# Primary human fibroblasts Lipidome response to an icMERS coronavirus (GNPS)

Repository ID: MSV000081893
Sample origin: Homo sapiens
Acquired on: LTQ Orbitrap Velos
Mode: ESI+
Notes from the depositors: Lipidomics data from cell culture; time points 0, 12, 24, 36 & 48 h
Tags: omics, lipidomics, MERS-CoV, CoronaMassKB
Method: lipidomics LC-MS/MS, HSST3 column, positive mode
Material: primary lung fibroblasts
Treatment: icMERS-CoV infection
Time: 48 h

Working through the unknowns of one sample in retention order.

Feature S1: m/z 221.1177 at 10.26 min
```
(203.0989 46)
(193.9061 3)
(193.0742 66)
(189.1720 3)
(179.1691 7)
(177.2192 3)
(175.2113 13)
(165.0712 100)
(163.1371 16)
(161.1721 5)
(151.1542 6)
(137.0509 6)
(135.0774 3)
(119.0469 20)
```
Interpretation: Ion formula C13H17O3+; adduct and structure open. This scan alone may not settle the call. Much of the strong signal is not assigned to this ion.

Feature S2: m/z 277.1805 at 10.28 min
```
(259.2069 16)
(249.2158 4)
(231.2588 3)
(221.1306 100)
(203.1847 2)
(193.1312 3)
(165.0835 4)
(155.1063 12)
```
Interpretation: Ion formula C17H25O3+; adduct and structure open. This scan alone may not settle the call.

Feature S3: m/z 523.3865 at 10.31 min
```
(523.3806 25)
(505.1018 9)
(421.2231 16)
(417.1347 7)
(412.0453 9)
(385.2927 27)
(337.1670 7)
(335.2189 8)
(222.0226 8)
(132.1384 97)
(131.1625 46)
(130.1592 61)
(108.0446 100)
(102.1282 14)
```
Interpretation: Ranked ion formulas (unconfirmed): C26H56N2O6P+ 0.08. By mass alone: 132.1384 C7H18NO+, 130.1592 C8H20N+, 102.1282 C6H16N+.

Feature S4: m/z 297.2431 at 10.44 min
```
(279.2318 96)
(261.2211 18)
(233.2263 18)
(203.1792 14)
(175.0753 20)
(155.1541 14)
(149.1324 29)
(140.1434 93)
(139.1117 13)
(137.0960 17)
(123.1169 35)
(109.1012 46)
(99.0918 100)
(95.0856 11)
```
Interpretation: Ion formula C18H33O3+; adduct and structure open.
Peaks: 279.2318 C18H31O2+ (H2O lost) | 261.2211 C18H29O+ (2 H2O lost) | 233.2263 C17H29+ (CH2O2 + H2O lost) | 203.1792 C15H23+ (C3H10O3 lost) | 149.1324 C11H17+ | 139.1117 C9H15O+ | 137.0960 C9H13O+ | 123.1169 C9H15+ | 109.1012 C8H13+ | 95.0856 C7H11+

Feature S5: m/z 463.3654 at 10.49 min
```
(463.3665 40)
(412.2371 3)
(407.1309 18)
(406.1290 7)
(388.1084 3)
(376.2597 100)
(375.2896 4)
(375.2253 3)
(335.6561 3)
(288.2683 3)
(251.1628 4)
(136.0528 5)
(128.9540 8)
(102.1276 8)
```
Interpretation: Ranked ion formulas (unconfirmed): C26H47N4O3+ 0.10. By mass alone: 102.1276 C6H16N+.

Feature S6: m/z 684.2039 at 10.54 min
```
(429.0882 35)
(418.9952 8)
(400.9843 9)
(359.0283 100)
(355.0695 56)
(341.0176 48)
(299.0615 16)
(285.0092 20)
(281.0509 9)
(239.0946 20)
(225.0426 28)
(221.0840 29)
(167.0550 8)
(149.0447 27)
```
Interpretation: Reads as siloxane background ion.

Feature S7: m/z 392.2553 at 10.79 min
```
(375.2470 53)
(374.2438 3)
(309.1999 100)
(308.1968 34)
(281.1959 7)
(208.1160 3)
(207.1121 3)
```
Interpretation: Ion formula C21H34N3O4+; adduct and structure open. This scan alone may not settle the call. Much of the strong signal is not assigned to this ion.

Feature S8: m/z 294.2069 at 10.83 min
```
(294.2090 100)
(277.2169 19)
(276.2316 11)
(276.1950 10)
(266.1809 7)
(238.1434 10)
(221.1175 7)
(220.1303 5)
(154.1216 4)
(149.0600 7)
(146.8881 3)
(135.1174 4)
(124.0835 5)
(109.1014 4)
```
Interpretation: Likely formula C17H27NO3 ([M+H]+, ion C17H28NO3+).

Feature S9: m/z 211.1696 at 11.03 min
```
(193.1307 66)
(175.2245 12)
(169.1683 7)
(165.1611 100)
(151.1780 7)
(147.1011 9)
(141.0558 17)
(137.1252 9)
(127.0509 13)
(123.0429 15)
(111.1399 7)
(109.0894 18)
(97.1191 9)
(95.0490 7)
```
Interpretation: Ion formula C13H23O2+; adduct and structure open. This scan alone may not settle the call. Much of the strong signal is not assigned to this ion.

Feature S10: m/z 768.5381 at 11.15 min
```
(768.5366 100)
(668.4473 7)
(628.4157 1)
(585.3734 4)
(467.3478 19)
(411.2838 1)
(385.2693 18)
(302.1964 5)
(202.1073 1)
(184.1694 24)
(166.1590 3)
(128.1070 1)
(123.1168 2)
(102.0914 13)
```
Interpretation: By mass alone: 166.1590 C11H20N+, 123.1168 C9H15+.

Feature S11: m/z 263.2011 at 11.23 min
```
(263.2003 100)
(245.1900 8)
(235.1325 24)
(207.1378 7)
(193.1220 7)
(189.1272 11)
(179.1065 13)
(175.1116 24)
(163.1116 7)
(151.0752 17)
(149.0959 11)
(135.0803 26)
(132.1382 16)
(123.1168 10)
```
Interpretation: Ion formula probably C17H27O2+.
Peaks: 263.2003 C17H27O2+ (precursor) | 245.1900 C17H25O+ (H2O lost) | 207.1378 C13H19O2+ (C4H8 lost) | 193.1220 C12H17O2+ (C5H10 lost) | 189.1272 C13H17O+ (C4H10O lost) | 179.1065 C11H15O2+ (C6H12 lost) | 175.1116 C12H15O+ (C5H12O lost) | 163.1116 C11H15O+ | 151.0752 C9H11O2+ | 149.0959 C10H13O+ | 135.0803 C9H11O+ | 123.1168 C9H15+

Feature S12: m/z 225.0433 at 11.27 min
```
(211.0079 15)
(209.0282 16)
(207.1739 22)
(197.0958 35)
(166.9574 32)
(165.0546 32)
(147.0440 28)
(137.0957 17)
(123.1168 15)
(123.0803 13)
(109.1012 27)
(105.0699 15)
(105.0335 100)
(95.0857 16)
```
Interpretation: By mass alone: 105.0699 C8H9+.

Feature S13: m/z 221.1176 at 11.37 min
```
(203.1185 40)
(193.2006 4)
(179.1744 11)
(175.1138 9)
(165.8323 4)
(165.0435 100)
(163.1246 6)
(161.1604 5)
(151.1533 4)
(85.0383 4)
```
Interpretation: Ion formula C13H17O3+; adduct and structure open. This scan alone may not settle the call. Much of the strong signal is not assigned to this ion.

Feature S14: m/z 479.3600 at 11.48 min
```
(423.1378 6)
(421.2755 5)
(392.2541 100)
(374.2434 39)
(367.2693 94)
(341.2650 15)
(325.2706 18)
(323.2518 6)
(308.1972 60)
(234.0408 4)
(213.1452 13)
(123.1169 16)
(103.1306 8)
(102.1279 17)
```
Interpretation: By mass alone: 123.1169 C9H15+, 102.1279 C6H16N+.

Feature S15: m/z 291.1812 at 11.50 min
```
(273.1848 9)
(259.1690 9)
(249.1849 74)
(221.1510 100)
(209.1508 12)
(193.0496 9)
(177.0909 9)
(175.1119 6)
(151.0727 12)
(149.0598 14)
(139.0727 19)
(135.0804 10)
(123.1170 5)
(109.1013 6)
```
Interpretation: Ranked ion formulas (unconfirmed): C15H23N4O2+ 0.18. By mass alone: 123.1170 C9H15+, 109.1013 C8H13+.

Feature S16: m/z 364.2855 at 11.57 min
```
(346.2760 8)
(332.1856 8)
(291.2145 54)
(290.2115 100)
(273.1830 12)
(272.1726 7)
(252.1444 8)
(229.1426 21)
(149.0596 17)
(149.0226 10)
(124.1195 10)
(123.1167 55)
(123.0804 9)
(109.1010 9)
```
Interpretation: Ion formula C22H38NO3+; adduct and structure open. This scan alone may not settle the call.
Peaks: 346.2760 C22H36NO2+ (H2O lost) | 290.2115 C18H28NO2+ (C4H10O lost) | 149.0596 C9H9O2+ | 149.0226 C8H5O3+ | 123.1167 C9H15+ | 123.0804 C8H11O+ | 109.1010 C8H13+

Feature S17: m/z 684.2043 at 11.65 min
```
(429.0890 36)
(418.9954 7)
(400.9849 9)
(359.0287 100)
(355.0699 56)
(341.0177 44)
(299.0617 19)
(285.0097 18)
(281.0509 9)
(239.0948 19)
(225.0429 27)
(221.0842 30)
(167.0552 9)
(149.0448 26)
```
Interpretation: Reads as siloxane background ion.

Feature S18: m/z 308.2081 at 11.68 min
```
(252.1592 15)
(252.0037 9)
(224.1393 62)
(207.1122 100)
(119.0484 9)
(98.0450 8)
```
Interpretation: No confident match or formula.

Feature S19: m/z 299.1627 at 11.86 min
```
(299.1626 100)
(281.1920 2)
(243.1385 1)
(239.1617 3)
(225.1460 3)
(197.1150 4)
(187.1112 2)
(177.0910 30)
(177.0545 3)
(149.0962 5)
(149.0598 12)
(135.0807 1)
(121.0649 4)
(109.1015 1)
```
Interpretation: Ion formula probably C17H24NaO3+. Another ion of the same compound would help confirm this.
Peaks: 299.1626 C17H24NaO3+ (precursor) | 243.1385 C16H19O2+ (CH5NaO lost) | 197.1150 C9H18NaO3+ | 187.1112 C13H15O+ | 177.0910 C11H13O2+ | 177.0545 C10H9O3+ | 149.0962 C10H13O+ | 149.0598 C9H9O2+ | 135.0807 C9H11O+ | 121.0649 C8H9O+ | 109.1015 C8H13+

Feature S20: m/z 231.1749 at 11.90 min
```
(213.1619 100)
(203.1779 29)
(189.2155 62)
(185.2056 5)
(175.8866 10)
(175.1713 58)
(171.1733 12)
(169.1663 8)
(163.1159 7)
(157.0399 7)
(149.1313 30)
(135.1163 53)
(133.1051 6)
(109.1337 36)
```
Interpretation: Ion formula probably C16H23O+.

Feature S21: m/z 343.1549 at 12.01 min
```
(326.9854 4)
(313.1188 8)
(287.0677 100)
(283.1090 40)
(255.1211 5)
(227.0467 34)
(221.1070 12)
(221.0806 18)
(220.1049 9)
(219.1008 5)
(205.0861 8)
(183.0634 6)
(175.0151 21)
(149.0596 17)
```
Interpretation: Probably not a sample metabolite as such: calcium adduct ion, CaC14H27N2O5+.

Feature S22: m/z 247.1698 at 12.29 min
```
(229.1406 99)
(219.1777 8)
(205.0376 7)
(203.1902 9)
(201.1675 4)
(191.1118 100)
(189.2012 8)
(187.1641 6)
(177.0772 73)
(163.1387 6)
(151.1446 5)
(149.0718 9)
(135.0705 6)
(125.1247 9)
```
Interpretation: Ion formula C16H23O2+; adduct and structure open. This scan alone may not settle the call. Much of the strong signal is not assigned to this ion.

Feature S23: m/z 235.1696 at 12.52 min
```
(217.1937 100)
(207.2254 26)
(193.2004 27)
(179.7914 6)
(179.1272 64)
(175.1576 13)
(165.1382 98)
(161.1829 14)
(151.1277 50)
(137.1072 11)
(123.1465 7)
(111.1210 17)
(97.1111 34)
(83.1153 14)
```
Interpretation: Ion formula C15H23O2+; adduct and structure open. This scan alone may not settle the call. Much of the strong signal is not assigned to this ion.

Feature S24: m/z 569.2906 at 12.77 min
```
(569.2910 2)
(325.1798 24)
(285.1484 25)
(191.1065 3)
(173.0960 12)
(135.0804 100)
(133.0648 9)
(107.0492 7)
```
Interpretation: [M+H]+ of C36H40O6; a weak lead is CC(C)(c1ccc(O)cc1)c1ccc(OCC(O)COc2ccc(C(C)(C)c3ccc(OCC4CO4)cc3)cc2)cc1 or something close to it. Likely class: Benzene and substituted derivatives.
Chance of each structure for C36H40O6 [M+H]+: 0.30 CC1(C)c2ccc(cc2)OCC(O)COc2ccc(cc2)C(C)(C)c2ccc(cc2)OCC(O)COc2ccc1cc2 | 0.25 CC(C)(c1ccc(O)cc1)c1ccc(OCC(O)COc2ccc(C(C)(C)c3ccc(OCC4CO4)cc3)cc2)cc1 | 0.45 none of these
Peaks: 569.2910 C36H41O6+ (precursor) | 325.1798 C21H25O3+ | 285.1484 C18H21O3+ | 173.0960 C12H13O+ | 135.0804 C9H11O+ | 133.0648 C9H9O+ | 107.0492 C7H7O+

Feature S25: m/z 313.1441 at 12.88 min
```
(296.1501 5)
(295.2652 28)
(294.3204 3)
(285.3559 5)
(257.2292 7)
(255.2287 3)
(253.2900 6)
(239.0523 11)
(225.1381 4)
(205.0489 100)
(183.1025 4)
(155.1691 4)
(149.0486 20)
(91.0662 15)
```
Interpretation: Ion formula probably C19H21O4+.
Peaks: 205.0489 C11H9O4+ | 183.1025 C10H15O3+

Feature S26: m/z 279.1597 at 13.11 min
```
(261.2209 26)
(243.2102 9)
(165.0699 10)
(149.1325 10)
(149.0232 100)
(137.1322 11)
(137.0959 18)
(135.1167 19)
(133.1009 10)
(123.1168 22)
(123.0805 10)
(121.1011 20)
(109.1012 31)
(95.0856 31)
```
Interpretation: Likely formula C16H22O4 ([M+H]+, ion C16H23O4+). Likely class: Benzene and substituted derivatives.
Chance of each structure for C16H22O4 [M+H]+: 0.20 Dibutyl phthalate, CCCCOC(=O)c1ccccc1C(=O)OCCCC | 0.11 Diisobutyl phthalate, CC(C)COC(=O)c1ccccc1C(=O)OCC(C)C | 0.06 MEHP, CCCCC(CC)COC(=O)c1ccccc1C(=O)O | 0.04 Octyl hydrogen phthalate, CCCCCCCCOC(=O)c1ccccc1C(=O)O | 0.59 none of these
Peaks: 165.0699 C13H9+ | 149.1325 C11H17+ | 149.0232 C8H5O3+ | 137.1322 C10H17+ | 137.0959 C9H13O+ | 135.1167 C10H15+ | 133.1009 C10H13+ | 123.1168 C9H15+ | 123.0805 C8H11O+ | 121.1011 C9H13+ | 109.1012 C8H13+ | 95.0856 C7H11+

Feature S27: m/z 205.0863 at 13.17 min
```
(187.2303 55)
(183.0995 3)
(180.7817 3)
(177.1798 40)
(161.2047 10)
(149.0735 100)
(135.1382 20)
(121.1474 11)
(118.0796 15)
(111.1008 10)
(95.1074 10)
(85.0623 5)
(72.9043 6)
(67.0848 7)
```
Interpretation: Ion formula C12H13O3+; adduct and structure open. This scan alone may not settle the call. Much of the strong signal is not assigned to this ion.

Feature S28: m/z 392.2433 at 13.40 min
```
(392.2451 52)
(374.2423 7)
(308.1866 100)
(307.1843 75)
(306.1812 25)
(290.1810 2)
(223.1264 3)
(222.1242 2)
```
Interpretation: Ion formula probably C22H34NO5+. This scan alone may not settle the call.
Peaks: 392.2451 C22H34NO5+ (precursor) | 308.1866 C17H26NO4+ (C5H8O lost)

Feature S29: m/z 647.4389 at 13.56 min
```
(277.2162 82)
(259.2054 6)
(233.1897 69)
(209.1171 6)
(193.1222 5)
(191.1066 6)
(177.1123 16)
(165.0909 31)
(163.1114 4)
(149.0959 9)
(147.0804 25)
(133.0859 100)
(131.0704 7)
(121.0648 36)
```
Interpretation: [M+H]+ of C34H62O11; a weak lead is Oxtoxynol-10, CC(C)(C)CC(C)(C)c1ccc(OCCOCCOCCOCCOCCOCCOCCOCCOCCOCCO)cc1 or something close to it.
Chance of each structure for C34H62O11 [M+H]+: 0.38 Oxtoxynol-10, CC(C)(C)CC(C)(C)c1ccc(OCCOCCOCCOCCOCCOCCOCCOCCOCCOCCO)cc1 | 0.10 CCCCCCCCc1ccc(OCCOCCOCCOCCOCCOCCOCCOCCOCCOCCO)cc1 | 0.04 CC(C)(C)CC(C)(C)c1ccccc1OCCOCCOCCOCCOCCOCCOCCOCCOCCOCCO | 0.48 none of these
Peaks: 277.2162 C18H29O2+ | 259.2054 C18H27O+ | 233.1897 C16H25O+ | 209.1171 C12H17O3+ | 193.1222 C12H17O2+ | 191.1066 C12H15O2+ | 177.1123 C8H17O4+ | 165.0909 C10H13O2+ | 163.1114 C11H15O+ | 149.0959 C10H13O+ | 147.0804 C10H11O+ | 133.0859 C6H13O3+ | 131.0704 C6H11O3+ | 121.0648 C8H9O+
